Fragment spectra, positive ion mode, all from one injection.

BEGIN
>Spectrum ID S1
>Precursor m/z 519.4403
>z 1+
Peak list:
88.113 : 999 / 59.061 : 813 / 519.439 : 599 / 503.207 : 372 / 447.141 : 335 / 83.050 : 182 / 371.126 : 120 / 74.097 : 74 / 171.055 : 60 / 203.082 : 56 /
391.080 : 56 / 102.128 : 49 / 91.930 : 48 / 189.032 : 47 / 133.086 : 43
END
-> Composition C31H60NaO4+; not identified further. This ion alone may not settle the call. Some main peaks are unassigned, so the spectrum may be mixed. Observed at 2.5 min.

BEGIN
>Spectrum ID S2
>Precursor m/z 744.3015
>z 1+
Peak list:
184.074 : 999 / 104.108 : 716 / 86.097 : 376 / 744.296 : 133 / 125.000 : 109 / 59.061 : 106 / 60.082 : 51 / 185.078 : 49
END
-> Small ions: 104.108 C5H14NO+, 86.097 C5H12N+, 60.082 C3H10N+, 59.061 C2H7N2+. No confident formula. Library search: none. Observed at 2.5 min.

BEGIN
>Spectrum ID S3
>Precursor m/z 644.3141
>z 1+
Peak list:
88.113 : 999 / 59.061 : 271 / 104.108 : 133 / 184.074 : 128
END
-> Small ions: 104.108 C5H14NO+, 88.113 C5H14N+, 59.061 C2H7N2+. No confident formula. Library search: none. Observed at 2.5 min.

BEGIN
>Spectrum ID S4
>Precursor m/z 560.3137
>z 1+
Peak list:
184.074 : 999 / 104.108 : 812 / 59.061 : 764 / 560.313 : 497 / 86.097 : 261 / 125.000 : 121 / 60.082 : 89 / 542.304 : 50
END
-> Small ions: 104.108 C5H14NO+, 86.097 C5H12N+, 60.082 C3H10N+, 59.061 C2H7N2+. No confident formula. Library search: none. Observed at 2.5 min.

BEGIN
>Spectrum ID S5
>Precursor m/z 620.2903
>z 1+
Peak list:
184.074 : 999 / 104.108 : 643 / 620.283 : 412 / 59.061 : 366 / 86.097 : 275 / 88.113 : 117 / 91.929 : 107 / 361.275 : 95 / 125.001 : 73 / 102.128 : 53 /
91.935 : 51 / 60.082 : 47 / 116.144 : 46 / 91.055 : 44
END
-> Small ions: 104.108 C5H14NO+, 102.128 C6H16N+, 88.113 C5H14N+, 86.097 C5H12N+, 59.061 C2H7N2+. No confident formula. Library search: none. Observed at 2.5 min.

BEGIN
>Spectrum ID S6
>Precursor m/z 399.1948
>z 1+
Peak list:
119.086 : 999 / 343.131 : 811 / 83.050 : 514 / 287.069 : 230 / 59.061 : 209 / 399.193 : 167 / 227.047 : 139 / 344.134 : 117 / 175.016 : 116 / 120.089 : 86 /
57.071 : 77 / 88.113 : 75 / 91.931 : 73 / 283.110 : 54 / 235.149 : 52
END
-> Small ions: 119.086 C9H11+, 88.113 C5H14N+, 59.061 C2H7N2+, 57.071 C4H9+. No confident formula. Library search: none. Observed at 2.5 min.

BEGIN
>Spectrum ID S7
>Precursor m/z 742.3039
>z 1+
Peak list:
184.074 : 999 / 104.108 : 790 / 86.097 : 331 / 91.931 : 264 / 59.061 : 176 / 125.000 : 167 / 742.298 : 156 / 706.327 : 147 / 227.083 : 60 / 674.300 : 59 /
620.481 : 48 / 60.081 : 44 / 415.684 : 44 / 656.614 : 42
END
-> Neutral losses: HCl to 706.327. Small ions: 104.108 C5H14NO+, 86.097 C5H12N+, 59.061 C2H7N2+. No confident formula. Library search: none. Observed at 2.5 min.

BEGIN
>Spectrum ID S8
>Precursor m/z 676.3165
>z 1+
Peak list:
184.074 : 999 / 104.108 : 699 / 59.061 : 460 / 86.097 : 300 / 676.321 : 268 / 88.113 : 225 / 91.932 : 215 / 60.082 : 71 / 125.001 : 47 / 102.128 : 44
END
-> Small ions: 104.108 C5H14NO+, 88.113 C5H14N+, 86.097 C5H12N+, 60.082 C3H10N+, 59.061 C2H7N2+. No confident formula. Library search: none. Observed at 2.5 min.

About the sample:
Source: Homo sapiens
Mass spectrometer: Q-Exactive
Preparation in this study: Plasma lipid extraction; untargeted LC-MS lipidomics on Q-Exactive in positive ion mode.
Method: positive mode LC-MS, Q-Exactive
Clinical group: normal control
Material: plasma
Dataset: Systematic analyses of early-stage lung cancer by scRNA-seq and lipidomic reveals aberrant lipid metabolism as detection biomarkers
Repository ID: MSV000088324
